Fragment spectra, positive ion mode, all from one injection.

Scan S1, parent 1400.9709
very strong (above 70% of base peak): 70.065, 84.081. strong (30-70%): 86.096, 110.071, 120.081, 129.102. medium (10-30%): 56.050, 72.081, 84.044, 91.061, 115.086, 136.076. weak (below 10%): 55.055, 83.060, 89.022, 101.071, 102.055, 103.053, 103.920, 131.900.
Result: Small ions: 136.076 C8H10NO+, 129.102 C6H13N2O+, 120.081 C8H10N+, 115.086 C5H11N2O+, 110.071 C5H8N3+, 102.055 C4H8NO2+, 101.071 C4H9N2O+, 86.096 C5H12N+, 84.081 C5H10N+, 84.044 C4H6NO+, 83.060 C4H7N2+, 72.081 C4H10N+, 70.065 C4H8N+, 56.050 C3H6N+, 55.055 C4H7+. Elutes at 5.0 min.

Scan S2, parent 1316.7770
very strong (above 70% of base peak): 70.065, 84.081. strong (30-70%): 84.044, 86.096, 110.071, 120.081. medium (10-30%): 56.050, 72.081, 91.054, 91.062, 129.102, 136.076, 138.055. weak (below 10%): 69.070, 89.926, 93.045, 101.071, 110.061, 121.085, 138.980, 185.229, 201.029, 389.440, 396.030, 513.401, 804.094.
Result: Best ion formula, uncertain: C66H103N14O14+. The selected precursor is its M+1 isotope peak. Elutes at 5.0 min.

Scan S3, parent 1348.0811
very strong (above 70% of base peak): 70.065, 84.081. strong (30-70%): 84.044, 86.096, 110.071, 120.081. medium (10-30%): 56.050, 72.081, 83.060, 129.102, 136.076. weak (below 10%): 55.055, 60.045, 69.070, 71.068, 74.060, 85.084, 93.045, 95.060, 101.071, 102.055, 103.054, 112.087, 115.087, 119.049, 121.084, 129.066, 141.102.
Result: Small ions: 136.076 C8H10NO+, 129.102 C6H13N2O+, 120.081 C8H10N+, 115.087 C5H11N2O+, 110.071 C5H8N3+, 103.054 C8H7+, 102.055 C4H8NO2+, 101.071 C4H9N2O+, 93.045 C5H5N2+, 86.096 C5H12N+, 84.081 C5H10N+, 84.044 C4H6NO+, 83.060 C4H7N2+, 74.060 C3H8NO+, 72.081 C4H10N+, 70.065 C4H8N+, 56.050 C3H6N+, 55.055 C4H7+. Elutes at 5.0 min.

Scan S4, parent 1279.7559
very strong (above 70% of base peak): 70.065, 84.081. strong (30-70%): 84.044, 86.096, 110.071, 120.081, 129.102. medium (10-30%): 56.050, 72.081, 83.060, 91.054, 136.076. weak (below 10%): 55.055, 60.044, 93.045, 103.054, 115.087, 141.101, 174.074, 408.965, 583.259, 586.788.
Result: Small ions: 136.076 C8H10NO+, 129.102 C6H13N2O+, 120.081 C8H10N+, 115.087 C5H11N2O+, 110.071 C5H8N3+, 103.054 C8H7+, 93.045 C5H5N2+, 91.054 C7H7+, 86.096 C5H12N+, 84.081 C5H10N+, 84.044 C4H6NO+, 83.060 C4H7N2+, 72.081 C4H10N+, 70.065 C4H8N+, 60.044 C2H6NO+, 56.050 C3H6N+, 55.055 C4H7+. Elutes at 5.0 min.

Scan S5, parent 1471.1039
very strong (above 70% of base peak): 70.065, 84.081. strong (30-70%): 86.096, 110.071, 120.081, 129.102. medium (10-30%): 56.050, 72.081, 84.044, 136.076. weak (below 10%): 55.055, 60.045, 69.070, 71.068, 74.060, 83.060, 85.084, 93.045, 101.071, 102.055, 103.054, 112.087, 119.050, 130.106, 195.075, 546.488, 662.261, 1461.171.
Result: Small ions: 136.076 C8H10NO+, 129.102 C6H13N2O+, 120.081 C8H10N+, 110.071 C5H8N3+, 103.054 C8H7+, 101.071 C4H9N2O+, 93.045 C5H5N2+, 86.096 C5H12N+, 84.081 C5H10N+, 84.044 C4H6NO+, 83.060 C4H7N2+, 72.081 C4H10N+, 70.065 C4H8N+, 69.070 C5H9+, 56.050 C3H6N+. Elutes at 5.1 min.

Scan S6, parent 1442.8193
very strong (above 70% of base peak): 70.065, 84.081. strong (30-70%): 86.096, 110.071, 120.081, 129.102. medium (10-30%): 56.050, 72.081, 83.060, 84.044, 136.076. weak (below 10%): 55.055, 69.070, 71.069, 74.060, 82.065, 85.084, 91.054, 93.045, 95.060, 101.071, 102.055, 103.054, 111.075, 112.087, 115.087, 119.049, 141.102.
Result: Small ions: 136.076 C8H10NO+, 129.102 C6H13N2O+, 120.081 C8H10N+, 110.071 C5H8N3+, 101.071 C4H9N2O+, 93.045 C5H5N2+, 91.054 C7H7+, 86.096 C5H12N+, 84.081 C5H10N+, 84.044 C4H6NO+, 83.060 C4H7N2+, 74.060 C3H8NO+, 72.081 C4H10N+, 70.065 C4H8N+, 69.070 C5H9+, 56.050 C3H6N+, 55.055 C4H7+. Elutes at 5.1 min.

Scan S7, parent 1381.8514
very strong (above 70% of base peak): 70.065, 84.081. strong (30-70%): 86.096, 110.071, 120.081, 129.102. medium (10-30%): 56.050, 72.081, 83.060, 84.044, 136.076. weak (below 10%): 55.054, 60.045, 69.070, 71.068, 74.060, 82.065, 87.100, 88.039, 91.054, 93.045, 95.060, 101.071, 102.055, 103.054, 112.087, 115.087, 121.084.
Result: Small ions: 136.076 C8H10NO+, 129.102 C6H13N2O+, 120.081 C8H10N+, 115.087 C5H11N2O+, 110.071 C5H8N3+, 103.054 C8H7+, 102.055 C4H8NO2+, 101.071 C4H9N2O+, 93.045 C5H5N2+, 91.054 C7H7+, 86.096 C5H12N+, 84.081 C5H10N+, 84.044 C4H6NO+, 83.060 C4H7N2+, 72.081 C4H10N+, 70.065 C4H8N+, 69.070 C5H9+, 56.050 C3H6N+, 55.054 C4H7+. Elutes at 5.0 min.

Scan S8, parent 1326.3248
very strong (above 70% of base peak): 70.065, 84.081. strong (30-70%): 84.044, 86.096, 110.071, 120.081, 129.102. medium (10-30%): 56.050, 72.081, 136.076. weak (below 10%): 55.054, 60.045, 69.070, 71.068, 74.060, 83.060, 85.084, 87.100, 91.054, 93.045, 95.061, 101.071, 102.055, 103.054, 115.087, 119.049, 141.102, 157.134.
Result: Small ions: 136.076 C8H10NO+, 129.102 C6H13N2O+, 120.081 C8H10N+, 110.071 C5H8N3+, 103.054 C8H7+, 101.071 C4H9N2O+, 93.045 C5H5N2+, 91.054 C7H7+, 86.096 C5H12N+, 84.081 C5H10N+, 84.044 C4H6NO+, 83.060 C4H7N2+, 74.060 C3H8NO+, 72.081 C4H10N+, 70.065 C4H8N+, 69.070 C5H9+, 56.050 C3H6N+, 55.054 C4H7+. Elutes at 5.0 min.

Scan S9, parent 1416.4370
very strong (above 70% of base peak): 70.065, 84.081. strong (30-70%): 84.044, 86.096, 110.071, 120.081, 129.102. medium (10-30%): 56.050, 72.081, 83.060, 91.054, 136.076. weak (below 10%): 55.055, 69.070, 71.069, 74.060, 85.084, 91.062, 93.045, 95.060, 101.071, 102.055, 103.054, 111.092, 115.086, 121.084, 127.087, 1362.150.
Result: Small ions: 136.076 C8H10NO+, 129.102 C6H13N2O+, 120.081 C8H10N+, 110.071 C5H8N3+, 103.054 C8H7+, 102.055 C4H8NO2+, 93.045 C5H5N2+, 91.054 C7H7+, 86.096 C5H12N+, 84.081 C5H10N+, 84.044 C4H6NO+, 83.060 C4H7N2+, 74.060 C3H8NO+, 72.081 C4H10N+, 70.065 C4H8N+, 69.070 C5H9+, 56.050 C3H6N+, 55.055 C4H7+. Elutes at 5.0 min.

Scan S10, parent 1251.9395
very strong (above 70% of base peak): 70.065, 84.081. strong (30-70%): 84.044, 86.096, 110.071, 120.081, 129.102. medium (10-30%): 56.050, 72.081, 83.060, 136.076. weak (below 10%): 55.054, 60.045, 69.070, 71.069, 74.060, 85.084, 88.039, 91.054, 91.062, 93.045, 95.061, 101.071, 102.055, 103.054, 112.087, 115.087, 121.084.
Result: Small ions: 136.076 C8H10NO+, 129.102 C6H13N2O+, 120.081 C8H10N+, 110.071 C5H8N3+, 103.054 C8H7+, 102.055 C4H8NO2+, 93.045 C5H5N2+, 91.054 C7H7+, 86.096 C5H12N+, 84.081 C5H10N+, 84.044 C4H6NO+, 83.060 C4H7N2+, 74.060 C3H8NO+, 72.081 C4H10N+, 70.065 C4H8N+, 69.070 C5H9+, 60.045 C2H6NO+, 56.050 C3H6N+, 55.054 C4H7+. Elutes at 5.0 min.

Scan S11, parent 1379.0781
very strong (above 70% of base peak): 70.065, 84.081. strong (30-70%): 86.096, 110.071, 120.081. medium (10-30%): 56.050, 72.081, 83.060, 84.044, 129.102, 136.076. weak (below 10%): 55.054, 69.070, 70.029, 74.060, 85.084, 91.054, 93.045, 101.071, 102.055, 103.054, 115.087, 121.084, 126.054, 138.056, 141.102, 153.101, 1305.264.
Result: Small ions: 136.076 C8H10NO+, 129.102 C6H13N2O+, 120.081 C8H10N+, 115.087 C5H11N2O+, 110.071 C5H8N3+, 103.054 C8H7+, 102.055 C4H8NO2+, 91.054 C7H7+, 86.096 C5H12N+, 84.081 C5H10N+, 84.044 C4H6NO+, 83.060 C4H7N2+, 72.081 C4H10N+, 70.065 C4H8N+, 69.070 C5H9+, 56.050 C3H6N+, 55.054 C4H7+. Elutes at 5.1 min.

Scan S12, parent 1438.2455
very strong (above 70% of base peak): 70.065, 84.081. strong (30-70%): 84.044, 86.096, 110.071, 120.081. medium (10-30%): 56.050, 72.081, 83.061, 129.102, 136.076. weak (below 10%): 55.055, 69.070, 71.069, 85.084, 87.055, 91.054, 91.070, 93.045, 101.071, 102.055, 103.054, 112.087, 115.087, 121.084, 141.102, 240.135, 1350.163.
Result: Small ions: 141.102 C7H13N2O+, 136.076 C8H10NO+, 129.102 C6H13N2O+, 120.081 C8H10N+, 115.087 C5H11N2O+, 110.071 C5H8N3+, 103.054 C8H7+, 101.071 C4H9N2O+, 93.045 C5H5N2+, 91.054 C7H7+, 87.055 C3H7N2O+, 86.096 C5H12N+, 84.081 C5H10N+, 84.044 C4H6NO+, 83.061 C4H7N2+, 72.081 C4H10N+, 70.065 C4H8N+, 56.050 C3H6N+. Elutes at 5.1 min.

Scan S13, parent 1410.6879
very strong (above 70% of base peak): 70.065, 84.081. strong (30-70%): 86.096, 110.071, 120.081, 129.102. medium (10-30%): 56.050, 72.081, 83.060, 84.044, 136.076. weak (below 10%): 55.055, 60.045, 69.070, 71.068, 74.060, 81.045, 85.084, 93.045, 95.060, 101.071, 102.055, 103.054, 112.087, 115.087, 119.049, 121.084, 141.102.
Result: Small ions: 136.076 C8H10NO+, 129.102 C6H13N2O+, 120.081 C8H10N+, 115.087 C5H11N2O+, 110.071 C5H8N3+, 103.054 C8H7+, 93.045 C5H5N2+, 86.096 C5H12N+, 84.081 C5H10N+, 84.044 C4H6NO+, 83.060 C4H7N2+, 72.081 C4H10N+, 70.065 C4H8N+, 56.050 C3H6N+, 55.055 C4H7+. Elutes at 5.0 min.

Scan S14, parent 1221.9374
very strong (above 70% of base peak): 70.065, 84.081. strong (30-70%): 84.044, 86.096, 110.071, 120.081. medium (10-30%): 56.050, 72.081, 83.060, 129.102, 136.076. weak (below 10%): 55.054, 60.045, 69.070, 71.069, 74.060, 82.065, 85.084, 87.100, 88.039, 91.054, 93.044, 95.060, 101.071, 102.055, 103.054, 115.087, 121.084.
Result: Small ions: 136.076 C8H10NO+, 129.102 C6H13N2O+, 120.081 C8H10N+, 110.071 C5H8N3+, 103.054 C8H7+, 102.055 C4H8NO2+, 93.044 C5H5N2+, 91.054 C7H7+, 86.096 C5H12N+, 84.081 C5H10N+, 84.044 C4H6NO+, 83.060 C4H7N2+, 74.060 C3H8NO+, 72.081 C4H10N+, 70.065 C4H8N+, 69.070 C5H9+, 56.050 C3H6N+, 55.054 C4H7+. Elutes at 5.0 min.

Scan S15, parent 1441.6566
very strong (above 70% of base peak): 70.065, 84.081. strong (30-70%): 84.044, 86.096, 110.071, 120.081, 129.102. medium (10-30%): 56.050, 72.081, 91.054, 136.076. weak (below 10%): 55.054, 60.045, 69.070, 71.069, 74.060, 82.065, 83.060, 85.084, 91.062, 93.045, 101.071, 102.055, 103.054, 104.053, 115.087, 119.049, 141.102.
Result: Small ions: 136.076 C8H10NO+, 129.102 C6H13N2O+, 120.081 C8H10N+, 110.071 C5H8N3+, 102.055 C4H8NO2+, 101.071 C4H9N2O+, 93.045 C5H5N2+, 91.054 C7H7+, 86.096 C5H12N+, 84.081 C5H10N+, 84.044 C4H6NO+, 83.060 C4H7N2+, 72.081 C4H10N+, 70.065 C4H8N+, 56.050 C3H6N+. Elutes at 5.0 min.

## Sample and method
Organism or sample type: Mus musculus
Instrument: Q Exactive
Run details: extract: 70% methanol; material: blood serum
Data set: BAAT knockout mouse metabolome
